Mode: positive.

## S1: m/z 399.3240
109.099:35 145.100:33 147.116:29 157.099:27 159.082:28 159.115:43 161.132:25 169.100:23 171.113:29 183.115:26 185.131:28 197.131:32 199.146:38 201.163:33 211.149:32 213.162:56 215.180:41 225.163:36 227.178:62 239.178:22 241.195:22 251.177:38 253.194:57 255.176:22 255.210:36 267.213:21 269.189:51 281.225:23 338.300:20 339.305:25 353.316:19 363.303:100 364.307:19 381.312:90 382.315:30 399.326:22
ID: The ion is C27H43O2+. A better scan would help confirm this. Observed at 342 s.
Peak assignments: 399.326 = precursor; 381.312 = C27H41O+ (loss of H2O); 363.303 = C27H39+ (loss of 2 H2O); 353.316 = C26H41+ (loss of CH2O2); 339.305 = C25H39+ (loss of C2H4O2); 281.225 = C21H29+; 269.189 = C19H25O+; 255.210 = C19H27+; 255.176 = C18H23O+; 253.194 = C19H25+; 241.195 = C18H25+; 239.178 = C18H23+; 227.178 = C17H23+; 225.163 = C17H21+; 215.180 = C16H23+; 213.162 = C16H21+; 211.149 = C16H19+; 201.163 = C15H21+; 199.146 = C15H19+; 197.131 = C15H17+; 185.131 = C14H17+; 183.115 = C14H15+; 169.100 = C13H13+; 161.132 = C12H17+; 159.115 = C12H15+; 157.099 = C12H13+; 147.116 = C11H15+; 145.100 = C11H13+; 109.099 = C8H13+

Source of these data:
Source given for the study: animalia
Instrument: maXis
Preparation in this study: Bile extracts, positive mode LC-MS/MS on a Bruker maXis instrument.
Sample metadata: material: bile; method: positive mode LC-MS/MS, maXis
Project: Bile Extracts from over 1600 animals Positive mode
